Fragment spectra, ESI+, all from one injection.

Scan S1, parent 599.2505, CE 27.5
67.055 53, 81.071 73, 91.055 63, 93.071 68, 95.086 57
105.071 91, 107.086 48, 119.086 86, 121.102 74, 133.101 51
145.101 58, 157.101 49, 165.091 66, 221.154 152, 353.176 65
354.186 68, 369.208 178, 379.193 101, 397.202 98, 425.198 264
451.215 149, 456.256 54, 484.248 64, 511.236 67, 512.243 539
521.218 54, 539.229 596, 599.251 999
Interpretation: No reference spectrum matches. Candidate ion formulas, none certain: C33H35N4O7+ 0.65. Top candidate: [M+H]+ of C33H34N4O7. Assuming C33H35N4O7+: fragments: 539.229 C31H31N4O5+, 521.218 C31H29N4O4+, 511.236 C30H31N4O4+, 484.248 C31H34NO4+, 451.215 C28H27N4O2+, 379.193 C25H23N4+, 354.186 C25H24NO+, 221.154 C14H21O2+, 165.091 C10H13O2+, 157.101 C12H13+, 145.101 C11H13+, 133.101 C10H13+, 121.102 C9H13+, 119.086 C9H11+, 107.086 C8H11+, 105.071 C8H9+, 95.086 C7H11+, 93.071 C7H9+, 91.055 C7H7+, 81.071 C6H9+, 67.055 C5H7+. Mass differences fit C2H4O2 to 539.229.

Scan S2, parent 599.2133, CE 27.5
153.055 26, 167.034 496 "C8H7O4+", 173.060 32, 179.034 40 "C9H7O4+", 180.042 50
300.063 63, 310.047 75, 324.063 20, 325.071 199 "C18H13O6+", 337.070 21
339.087 35, 367.082 37, 409.165 50 "C24H25O6+", 437.160 999 "C25H25O7+"
Interpretation: Likely formula C31H34O12 ([M+H]+, ion C31H35O12+).

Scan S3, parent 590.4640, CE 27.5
55.055 113 "C4H7+", 57.071 340 "C4H9+", 67.055 301 "C5H7+", 69.071 137 "C5H9+", 71.086 270 "C5H11+"
79.055 145 "C6H7+", 81.034 382 "C5H5O+", 81.071 268 "C6H9+", 83.086 192 "C6H11+", 85.102 144 "C6H13+"
91.055 205 "C7H7+", 93.070 159 "C7H9+", 95.086 237 "C7H11+", 105.070 121 "C8H9+", 109.102 128 "C8H13+"
117.034 141 "C8H5O+", 145.029 430 "C9H5O2+", 146.032 121, 177.055 999 "C10H9O3+", 178.058 353
179.143 201 "C12H19O+", 180.147 117, 193.122 136 "C12H17O2+", 267.160 539 "C15H23O4+", 277.217 128 "C18H29O2+"
278.219 131, 313.274 638 "C19H37O3+", 505.389 434 "C31H53O5+ (loss of CH11NO3)"
Interpretation: Likely formula C32H60O8 ([M+NH4]+, ion C32H64NO8+).

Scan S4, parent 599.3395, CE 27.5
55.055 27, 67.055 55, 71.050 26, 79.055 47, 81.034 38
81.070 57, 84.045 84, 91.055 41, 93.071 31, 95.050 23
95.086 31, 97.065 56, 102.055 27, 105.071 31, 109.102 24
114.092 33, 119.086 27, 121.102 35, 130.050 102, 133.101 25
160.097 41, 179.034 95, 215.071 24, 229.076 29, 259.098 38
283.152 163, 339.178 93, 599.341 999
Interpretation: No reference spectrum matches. Formula: undetermined. Fragments with one fitting formula: 160.097 C7H14NO3+, 133.101 C10H13+, 130.050 C5H8NO3+, 121.102 C9H13+, 119.086 C9H11+, 114.092 C6H12NO+, 109.102 C8H13+, 105.071 C8H9+, 102.055 C4H8NO2+, 97.065 C6H9O+, 95.086 C7H11+, 95.050 C6H7O+, 91.055 C7H7+, 81.070 C6H9+.

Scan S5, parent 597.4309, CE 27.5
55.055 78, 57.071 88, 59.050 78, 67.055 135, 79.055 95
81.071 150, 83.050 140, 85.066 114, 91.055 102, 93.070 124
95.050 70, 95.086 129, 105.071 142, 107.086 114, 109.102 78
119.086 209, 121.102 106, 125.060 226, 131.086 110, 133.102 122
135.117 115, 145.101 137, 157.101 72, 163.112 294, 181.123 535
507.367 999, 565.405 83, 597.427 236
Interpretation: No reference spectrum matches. Formula: undetermined. Fragments with one fitting formula: 163.112 C11H15O+, 145.101 C11H13+, 135.117 C10H15+, 133.102 C10H13+, 131.086 C10H11+, 125.060 C7H9O2+, 121.102 C9H13+, 119.086 C9H11+, 109.102 C8H13+, 107.086 C8H11+, 105.071 C8H9+, 95.086 C7H11+, 95.050 C6H7O+, 93.070 C7H9+, 91.055 C7H7+.

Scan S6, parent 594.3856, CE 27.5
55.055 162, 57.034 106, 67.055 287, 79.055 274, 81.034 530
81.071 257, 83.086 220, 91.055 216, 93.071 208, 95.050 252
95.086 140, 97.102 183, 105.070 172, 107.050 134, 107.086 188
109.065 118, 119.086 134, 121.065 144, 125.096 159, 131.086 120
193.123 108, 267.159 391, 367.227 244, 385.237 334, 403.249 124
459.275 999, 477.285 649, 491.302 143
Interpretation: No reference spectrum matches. Formula: undetermined. Fragments with one fitting formula: 131.086 C10H11+, 125.096 C8H13O+, 121.065 C8H9O+, 119.086 C9H11+, 109.065 C7H9O+, 107.050 C7H7O+, 105.070 C8H9+, 97.102 C7H13+, 95.086 C7H11+, 95.050 C6H7O+, 91.055 C7H7+.

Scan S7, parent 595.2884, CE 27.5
53.039 29, 55.055 94 "C4H7+", 57.034 82 "C3H5O+", 67.055 374 "C5H7+", 69.071 81 "C5H9+"
79.055 205 "C6H7+", 81.034 108 "C5H5O+", 81.071 324 "C6H9+", 83.086 42 "C6H11+", 91.055 118 "C7H7+"
93.071 232 "C7H9+", 95.050 34, 95.086 240 "C7H11+", 98.985 276 "H4O4P+", 105.070 84 "C8H9+"
107.086 119 "C8H11+", 109.029 104 "C6H5O2+", 109.102 95 "C8H13+", 119.086 40 "C9H11+", 121.102 70 "C9H13+"
123.117 29, 131.086 33, 135.117 52 "C10H15+", 145.101 45 "C11H13+", 149.133 35
261.037 63 "C6H14O9P+", 261.222 45 "C18H29O+", 335.258 999 "C21H35O3+"
Interpretation: Tentatively the lipid LPI 18:3 (C27H47O12P, [M+H]+).

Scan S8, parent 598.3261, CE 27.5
55.055 239 "C4H7+", 57.071 161 "C4H9+", 67.055 848 "C5H7+", 69.071 278 "C5H9+", 79.055 305 "C6H7+"
81.071 999 "C6H9+", 83.086 214 "C6H11+", 91.055 271 "C7H7+", 93.071 407 "C7H9+", 95.086 803 "C7H11+"
97.102 127 "C7H13+", 105.070 219 "C8H9+", 107.086 242 "C8H11+", 109.102 438 "C8H13+", 119.086 226 "C9H11+"
121.102 337 "C9H13+", 123.117 195 "C9H15+", 133.101 205 "C10H13+", 135.117 218 "C10H15+", 147.117 134 "C11H15+"
149.133 169 "C11H17+", 161.133 164 "C12H17+", 163.148 114 "C12H19+", 165.164 116 "C12H21+", 175.148 131 "C13H19+"
245.227 629 "C18H29+", 263.237 919 "C18H31O+", 337.274 458 "C21H37O3+"
Interpretation: Tentatively the lipid SQMG 18:2 (C27H48O11S, [M+NH4]+).

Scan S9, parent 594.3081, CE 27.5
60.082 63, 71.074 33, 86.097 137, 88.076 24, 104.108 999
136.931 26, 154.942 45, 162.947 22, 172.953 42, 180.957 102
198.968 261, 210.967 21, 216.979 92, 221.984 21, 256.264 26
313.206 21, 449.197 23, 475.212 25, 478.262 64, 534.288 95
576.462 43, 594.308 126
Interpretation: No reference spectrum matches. Candidate ion formulas, none certain: C29H49NNaO8S+ 0.23. Fragments with one fitting formula: 104.108 C5H14NO+.

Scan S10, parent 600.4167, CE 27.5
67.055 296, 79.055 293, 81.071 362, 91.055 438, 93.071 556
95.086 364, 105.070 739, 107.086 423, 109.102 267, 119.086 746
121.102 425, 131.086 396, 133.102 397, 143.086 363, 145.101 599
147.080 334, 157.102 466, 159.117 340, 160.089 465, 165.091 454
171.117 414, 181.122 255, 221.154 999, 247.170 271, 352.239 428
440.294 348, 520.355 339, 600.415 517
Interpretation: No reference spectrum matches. Formula: undetermined. Fragments with one fitting formula: 171.117 C13H15+, 165.091 C10H13O2+, 159.117 C12H15+, 157.102 C12H13+, 147.080 C10H11O+, 145.101 C11H13+, 143.086 C11H11+, 133.102 C10H13+, 131.086 C10H11+, 121.102 C9H13+, 119.086 C9H11+, 109.102 C8H13+, 107.086 C8H11+, 105.070 C8H9+, 95.086 C7H11+, 93.071 C7H9+, 91.055 C7H7+.

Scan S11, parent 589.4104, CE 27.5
55.055 34, 57.071 36, 67.055 49 "C5H7+", 69.071 32, 71.086 38
79.055 31, 81.071 55 "C6H9+", 83.086 23, 89.039 60 "C7H5+", 91.055 28
93.071 40 "C7H9+", 95.086 46 "C7H11+", 107.086 20, 117.034 149 "C8H5O+", 121.101 21
135.117 23, 145.029 406 "C9H5O2+", 149.060 46 "C9H9O2+", 177.055 999 "C10H9O3+", 179.143 57 "C12H19O+"
186.055 26, 277.217 53 "C18H29O2+", 589.405 125 "C35H57O7+ precursor"
Interpretation: Tentative composition C35H57O7+.
Ranked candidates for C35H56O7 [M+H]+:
- COc1cc(C=CC(=O)OCC2COC(=O)CCCCCCCCCCCCCCCCCCCCCO2)ccc1O, p=0.40
- not listed, p=0.60

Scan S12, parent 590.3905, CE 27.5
55.055 170 "C4H7+", 56.966 125, 57.034 155 "C3H5O+", 67.055 353 "C5H7+", 79.055 259 "C6H7+"
81.034 686 "C5H5O+", 81.071 212 "C6H9+", 83.050 154 "C5H7O+", 83.086 190 "C6H11+", 85.029 163 "C4H5O2+"
91.055 350 "C7H7+", 93.071 152 "C7H9+", 95.050 335 "C6H7O+", 95.086 124 "C7H11+", 105.070 208 "C8H9+"
111.081 124 "C7H11O+", 119.086 220 "C9H11+", 129.070 129 "C10H9+", 131.086 123 "C10H11+", 147.044 162 "C9H7O2+"
147.117 127 "C11H15+", 193.123 414 "C12H17O2+", 211.133 373 "C12H19O3+", 267.159 999 "C15H23O4+", 285.169 441
398.205 141, 459.273 350, 477.284 437
Interpretation: Tentative composition C30H56NO10+.

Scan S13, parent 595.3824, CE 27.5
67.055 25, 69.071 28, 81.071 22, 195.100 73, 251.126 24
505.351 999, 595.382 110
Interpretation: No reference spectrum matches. Candidate ion formulas, none certain: C31H56NaO9+ 0.34.

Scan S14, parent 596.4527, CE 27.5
55.055 232 "C4H7+", 57.034 149 "C3H5O+", 57.071 97 "C4H9+", 67.055 703 "C5H7+", 69.071 251 "C5H9+"
79.055 323 "C6H7+", 81.034 890 "C5H5O+", 81.071 776 "C6H9+", 83.086 266 "C6H11+", 91.055 347 "C7H7+"
93.071 321 "C7H9+", 95.050 238 "C6H7O+", 95.086 480 "C7H11+", 105.070 275 "C8H9+", 107.086 195 "C8H11+"
109.102 176 "C8H13+", 119.086 234 "C9H11+", 121.101 123 "C9H13+", 131.086 114 "C10H11+", 133.101 162 "C10H13+"
147.117 100 "C11H15+", 157.102 127 "C12H13+", 193.122 221 "C12H17O2+", 263.237 85 "C18H31O+", 267.159 999 "C15H23O4+"
337.274 917 "C21H37O3+", 529.389 634 "C33H53O5+ (loss of CH9NO2)", 547.398 222
Interpretation: Tentative composition C34H62NO7+.

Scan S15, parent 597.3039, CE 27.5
55.055 145 "C4H7+", 57.034 74 "C3H5O+", 57.071 36, 67.055 285 "C5H7+", 69.071 186 "C5H9+"
79.055 129 "C6H7+", 81.034 78 "C5H5O+", 81.071 316 "C6H9+", 83.086 96 "C6H11+", 91.055 101 "C7H7+"
93.071 137 "C7H9+", 95.086 255 "C7H11+", 97.065 37, 97.102 54 "C7H13+", 98.985 206 "H4O4P+"
105.070 60 "C8H9+", 107.086 82 "C8H11+", 109.029 86 "C6H5O2+", 109.102 108 "C8H13+", 119.086 72 "C9H11+"
121.102 81 "C9H13+", 123.081 31, 123.117 47 "C9H15+", 133.102 58 "C10H13+", 145.101 33
261.037 61 "C6H14O9P+", 335.258 44 "C21H35O3+", 337.274 999 "C21H37O3+"
Interpretation: Tentatively the lipid LPI 18:2 (C27H49O12P, [M+H]+).

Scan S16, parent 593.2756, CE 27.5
70.066 999 "C4H8N+", 72.082 137 "C4H10N+", 84.045 159 "C4H6NO+", 87.056 146 "C3H7N2O+", 88.076 57 "C4H10NO+"
98.061 55 "C5H8NO+", 111.056 61 "C5H7N2O+", 115.087 149 "C5H11N2O+", 139.050 121 "C6H7N2O2+", 146.060 54 "C9H8NO+"
153.066 165 "C7H9N2O2+", 170.093 66 "C7H12N3O2+", 179.085 166 "C6H15N2O2S+", 181.061 157 "C8H9N2O3+", 182.129 56 "C9H16N3O+"
183.113 51 "C9H15N2O2+", 188.071 132 "C11H10NO2+", 198.087 207 "C8H12N3O3+", 205.098 69 "C11H13N2O2+", 226.119 85 "C10H16N3O3+"
262.123 134, 290.117 263 "C11H20N3O4S+", 297.157 81 "C13H21N4O4+", 325.187 103 "C15H25N4O4+", 361.190 95 "C15H29N4O4S+"
389.185 299 "C16H29N4O5S+", 529.277 59 "C26H37N6O6+ (loss of CH4OS)", 593.277 187 "C27H41N6O7S+ precursor"
Interpretation: Tentative composition C27H41N6O7S+.

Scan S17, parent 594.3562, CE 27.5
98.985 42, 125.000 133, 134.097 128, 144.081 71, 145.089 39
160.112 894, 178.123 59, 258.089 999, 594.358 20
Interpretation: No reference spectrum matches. Candidate ion formulas, none certain: C32H53NO7P+ 0.58. Top candidate: [M+H]+ of C32H52NO7P. Assuming C32H53NO7P+: fragments: 258.089 C11H17NO4P+, 178.123 C11H16NO+, 160.112 C11H14N+, 144.081 C10H10N+, 134.097 C9H12N+, 125.000 C2H6O4P+, 98.985 H4O4P+.

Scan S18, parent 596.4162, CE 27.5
55.055 200 "C4H7+", 57.034 150 "C3H5O+", 67.055 567 "C5H7+", 69.071 180 "C5H9+", 79.055 537 "C6H7+"
81.034 161 "C5H5O+", 81.071 643 "C6H9+", 83.050 155 "C5H7O+", 91.055 321 "C7H7+", 93.071 583 "C7H9+"
95.086 456 "C7H11+", 105.071 193 "C8H9+", 107.086 346 "C8H11+", 109.102 197 "C8H13+", 117.070 142 "C9H9+"
119.086 244 "C9H11+", 121.102 269 "C9H13+", 131.086 152 "C10H11+", 135.117 280 "C10H15+", 145.101 191 "C11H13+"
163.112 275 "C11H15O+", 209.117 247 "C12H17O3+", 227.128 137 "C12H19O4+", 283.154 246 "C15H23O5+", 301.165 590 "C15H25O6+"
335.259 999 "C21H35O3+", 543.366 211, 561.379 571 "C33H53O7+ (loss of H2O + NH3)"
Interpretation: Tentative composition C33H58NO8+.

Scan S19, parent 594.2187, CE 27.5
53.003 36, 57.034 299 "C3H5O+", 61.029 32, 69.034 62 "C4H5O+", 71.014 34
75.045 133 "C3H7O2+", 81.034 32, 85.029 193 "C4H5O2+", 97.029 44 "C5H5O2+", 99.008 490 "C4H3O3+"
107.050 113 "C7H7O+", 127.039 39, 147.044 36, 173.045 999 "C7H9O5+", 189.055 64 "C11H9O3+"
217.049 32, 235.076 97 "C16H11O2+", 243.102 54 "C15H15O3+", 263.072 81 "C17H11O3+", 267.102 41 "C17H15O3+"
277.087 45 "C18H13O3+", 291.088 70, 295.096 131, 301.071 37, 323.092 127 "C19H15O5+"
363.005 55, 364.015 31, 397.129 690 "C22H21O7+"
Interpretation: Likely formula C28H32O13 ([M+NH4]+, ion C28H36NO13+).

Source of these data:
Study organism: Juncus setchuensis
Acquired on: Q Exactive
Study: Reference metabolome of Juncus setchuensis, several tissues, redundant spectra removed
